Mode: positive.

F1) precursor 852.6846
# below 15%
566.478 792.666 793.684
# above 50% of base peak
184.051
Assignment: Likely the lipid PC O-42:4 (C50H94NO7P, [M+H]+). This scan alone may not settle the call. Eluted at 1437 s.
Peak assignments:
m/z 792.666 C48H91NO5P+ loss of C2H4O2
m/z 793.684 C49H94O5P+ loss of CHNO2

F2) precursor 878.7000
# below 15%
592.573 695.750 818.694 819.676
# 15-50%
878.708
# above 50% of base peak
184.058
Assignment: Ion formula probably C52H97NO7P+. This scan alone may not settle the call. Eluted at 1439 s.

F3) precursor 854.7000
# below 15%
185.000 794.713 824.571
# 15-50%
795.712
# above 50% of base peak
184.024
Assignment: Ion formula probably C50H97NO7P+. This scan alone may not settle the call. Eluted at 1440 s.

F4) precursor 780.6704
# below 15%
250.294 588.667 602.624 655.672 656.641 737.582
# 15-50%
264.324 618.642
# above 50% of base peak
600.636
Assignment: Ion formula C47H90NO7+; adduct and structure open. This scan alone may not settle the call. Eluted at 1440 s.

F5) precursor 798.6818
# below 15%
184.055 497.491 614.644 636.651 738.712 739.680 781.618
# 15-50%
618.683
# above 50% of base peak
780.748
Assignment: Ion formula C47H92NO8+; adduct and structure open. This scan alone may not settle the call. Eluted at 1443 s.

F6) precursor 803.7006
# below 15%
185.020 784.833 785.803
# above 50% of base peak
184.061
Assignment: Ion formula probably C46H96N2O6P+. This scan alone may not settle the call. Eluted at 1446 s.

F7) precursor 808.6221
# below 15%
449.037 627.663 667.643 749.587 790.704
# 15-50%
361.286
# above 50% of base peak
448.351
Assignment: Ion formula C47H87NO7P+; adduct and structure open. This scan alone may not settle the call. Eluted at 1447 s.

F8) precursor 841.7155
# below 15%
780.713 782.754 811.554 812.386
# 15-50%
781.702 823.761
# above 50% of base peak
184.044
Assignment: Likely the lipid SM 44:2;O2 (C49H97N2O6P, [M+H]+). This scan alone may not settle the call. Eluted at 1449 s.

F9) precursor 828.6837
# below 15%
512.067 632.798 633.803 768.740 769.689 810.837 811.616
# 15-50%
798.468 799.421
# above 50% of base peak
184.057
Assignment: Ion formula C48H95NO7P+; adduct and structure open. This scan alone may not settle the call. Eluted at 1450 s.

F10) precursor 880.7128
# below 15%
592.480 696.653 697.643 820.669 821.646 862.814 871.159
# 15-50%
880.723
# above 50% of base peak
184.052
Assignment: Ion formula probably C52H99NO7P+. This scan alone may not settle the call. Eluted at 1454 s.
Peak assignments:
m/z 821.646 C49H90O7P+ loss of C3H9N
m/z 880.723 C52H99NO7P+ precursor

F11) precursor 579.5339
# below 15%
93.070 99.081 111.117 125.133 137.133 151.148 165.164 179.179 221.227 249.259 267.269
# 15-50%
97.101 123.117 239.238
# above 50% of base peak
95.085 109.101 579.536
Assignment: Ion formula probably C37H71O4+. Eluted at 1457 s.
Peak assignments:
m/z 95.085 C7H11+
m/z 97.101 C7H13+
m/z 109.101 C8H13+
m/z 111.117 C8H15+
m/z 123.117 C9H15+
m/z 125.133 C9H17+
m/z 137.133 C10H17+
m/z 151.148 C11H19+
m/z 165.164 C12H21+
m/z 221.227 C16H29+
m/z 239.238 C16H31O+
m/z 267.269 C18H35O+
m/z 579.536 C37H71O4+ precursor

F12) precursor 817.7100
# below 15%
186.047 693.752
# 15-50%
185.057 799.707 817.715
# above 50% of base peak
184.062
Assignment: Ion formula probably C47H98N2O6P+. This scan alone may not settle the call. Eluted at 1463 s.

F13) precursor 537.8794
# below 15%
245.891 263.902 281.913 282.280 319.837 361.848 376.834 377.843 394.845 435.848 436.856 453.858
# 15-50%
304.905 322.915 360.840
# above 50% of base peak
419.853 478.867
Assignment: Likely inorganic or metal-containing ion. Eluted at 1464 s.

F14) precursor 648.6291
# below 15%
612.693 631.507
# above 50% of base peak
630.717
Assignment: Ion formula probably C42H82NO3+. This ion alone may not settle the call. Much of the strong signal is not assigned to this ion. Eluted at 1469 s.

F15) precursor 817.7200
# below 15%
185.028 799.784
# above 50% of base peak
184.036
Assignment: Likely formula C47H97N2O6P ([M+H]+, ion C47H98N2O6P+). This scan alone may not settle the call. Eluted at 1472 s.
Peak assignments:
m/z 184.036 C4H11NO5P+

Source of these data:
Species: Homo sapiens
Mass spectrometer: LTQ Velos ETD
This injection: clinical group: reference population, no known metabolic disease; method: LC-MS/MS lipidomics positive mode; material: blood plasma
Data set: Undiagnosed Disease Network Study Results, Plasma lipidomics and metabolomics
